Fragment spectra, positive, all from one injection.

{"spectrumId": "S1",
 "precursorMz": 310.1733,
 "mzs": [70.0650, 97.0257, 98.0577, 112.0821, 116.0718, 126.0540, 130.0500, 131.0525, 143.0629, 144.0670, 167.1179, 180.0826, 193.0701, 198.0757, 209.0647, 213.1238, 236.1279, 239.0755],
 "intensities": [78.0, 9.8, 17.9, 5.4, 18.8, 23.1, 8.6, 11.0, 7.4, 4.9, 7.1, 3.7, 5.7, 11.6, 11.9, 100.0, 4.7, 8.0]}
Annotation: Likely Pro-Pro-Pro, O=C(O)C1CCCN1C(=O)C1CCCN1C(=O)C1CCCN1 or a close isomer (C15H23N3O4, [M+H]+). It comes off at 415 s.
Candidates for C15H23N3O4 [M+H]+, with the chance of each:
  Pro-Pro-Pro, O=C(O)C1CCCN1C(=O)C1CCCN1C(=O)C1CCCN1, p=0.74
  something else, p=0.26
Annotated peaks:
  236.1279 C13H18NO3+ loss of C2H6N2O
  213.1238 C10H17N2O3+ loss of C5H7NO
  198.0757 C9H12NO4+
  167.1179 C9H15N2O+
  130.0500 C5H8NO3+
  126.0540 C6H8NO2+
  116.0718 C5H10NO2+
  70.0650 C4H8N+

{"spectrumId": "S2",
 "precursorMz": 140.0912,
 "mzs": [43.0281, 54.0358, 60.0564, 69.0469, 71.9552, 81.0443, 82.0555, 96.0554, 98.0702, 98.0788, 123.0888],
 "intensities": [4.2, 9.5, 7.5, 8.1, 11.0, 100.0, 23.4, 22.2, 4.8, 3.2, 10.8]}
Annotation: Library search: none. No confident formula. It comes off at 419 s.

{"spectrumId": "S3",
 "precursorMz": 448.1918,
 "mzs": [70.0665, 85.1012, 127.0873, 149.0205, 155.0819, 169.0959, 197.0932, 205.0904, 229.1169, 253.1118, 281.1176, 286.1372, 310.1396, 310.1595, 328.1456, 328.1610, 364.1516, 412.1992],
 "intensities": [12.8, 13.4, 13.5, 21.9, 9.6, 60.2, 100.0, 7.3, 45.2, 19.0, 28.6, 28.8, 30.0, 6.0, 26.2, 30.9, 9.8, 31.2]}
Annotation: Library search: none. No confident formula. Neutral losses: C6H10O5 to 286.1372. Low-mass fragments fit 85.1012 C6H13+, 70.0665 C4H8N+. It comes off at 409 s.

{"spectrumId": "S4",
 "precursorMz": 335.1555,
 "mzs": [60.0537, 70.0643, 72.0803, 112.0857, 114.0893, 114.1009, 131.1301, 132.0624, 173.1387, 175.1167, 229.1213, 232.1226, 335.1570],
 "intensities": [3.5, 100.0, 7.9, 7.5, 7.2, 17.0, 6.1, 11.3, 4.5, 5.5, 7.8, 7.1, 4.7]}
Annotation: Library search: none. No confident formula. Low-mass fragments fit 131.1301 C5H15N4+, 72.0803 C4H10N+, 70.0643 C4H8N+. Often a marker: 70.0643 (proline immonium); isomers are possible. It comes off at 406 s.

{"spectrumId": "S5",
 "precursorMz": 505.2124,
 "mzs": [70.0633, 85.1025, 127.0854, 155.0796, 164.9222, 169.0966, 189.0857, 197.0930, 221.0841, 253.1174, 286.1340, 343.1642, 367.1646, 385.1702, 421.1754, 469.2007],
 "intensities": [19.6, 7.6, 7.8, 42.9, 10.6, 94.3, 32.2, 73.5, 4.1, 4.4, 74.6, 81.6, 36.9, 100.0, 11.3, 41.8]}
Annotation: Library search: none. No confident formula. Neutral losses: C6H10O5 to 343.1642. Low-mass fragments fit 85.1025 C6H13+, 70.0633 C4H8N+. Often a marker: 70.0633 (proline immonium); isomers are possible. It comes off at 409 s.

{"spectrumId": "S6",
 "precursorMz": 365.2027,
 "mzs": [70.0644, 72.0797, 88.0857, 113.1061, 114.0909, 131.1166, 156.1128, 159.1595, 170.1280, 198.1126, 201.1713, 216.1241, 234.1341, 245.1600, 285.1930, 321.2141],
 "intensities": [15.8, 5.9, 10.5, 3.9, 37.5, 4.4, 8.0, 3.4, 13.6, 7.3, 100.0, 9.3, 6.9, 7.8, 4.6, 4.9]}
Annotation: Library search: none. No confident formula. Low-mass fragments fit 88.0857 C3H10N3+, 72.0797 C4H10N+, 70.0644 C4H8N+. Often a marker: 70.0644 (proline immonium); isomers are possible. It comes off at 408 s.

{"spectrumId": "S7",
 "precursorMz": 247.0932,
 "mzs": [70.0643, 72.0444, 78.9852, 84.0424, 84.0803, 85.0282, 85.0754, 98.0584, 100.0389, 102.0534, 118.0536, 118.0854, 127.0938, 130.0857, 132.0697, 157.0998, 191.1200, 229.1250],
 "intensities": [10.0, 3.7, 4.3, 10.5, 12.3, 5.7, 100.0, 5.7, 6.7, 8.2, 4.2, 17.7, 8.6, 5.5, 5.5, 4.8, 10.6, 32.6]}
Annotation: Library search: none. No confident formula. Low-mass fragments fit 118.0854 C5H12NO2+, 102.0534 C4H8NO2+, 85.0754 C4H9N2+, 84.0803 C5H10N+, 70.0643 C4H8N+. It comes off at 406 s.

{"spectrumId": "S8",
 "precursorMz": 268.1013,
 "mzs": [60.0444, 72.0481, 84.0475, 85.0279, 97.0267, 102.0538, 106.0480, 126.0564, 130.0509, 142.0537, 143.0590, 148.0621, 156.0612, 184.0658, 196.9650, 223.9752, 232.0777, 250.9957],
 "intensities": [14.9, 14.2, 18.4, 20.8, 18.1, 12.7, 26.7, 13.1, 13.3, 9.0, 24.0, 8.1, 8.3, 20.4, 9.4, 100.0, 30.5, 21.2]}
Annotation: Tentative composition C9H18NO8+. It comes off at 412 s.

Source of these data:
Study design: Metabolites in vinegar were profiled by UPLC-QTOF-MS.
Preparation in this study: UPLC-QTOF-MS of vinegar, positive mode.
Sample metadata: run type: pooled QC; method: positive mode UPLC-QTOF
Title: Analysis of metabolites in vinegar using UPLC-Qtof-MS
Accession: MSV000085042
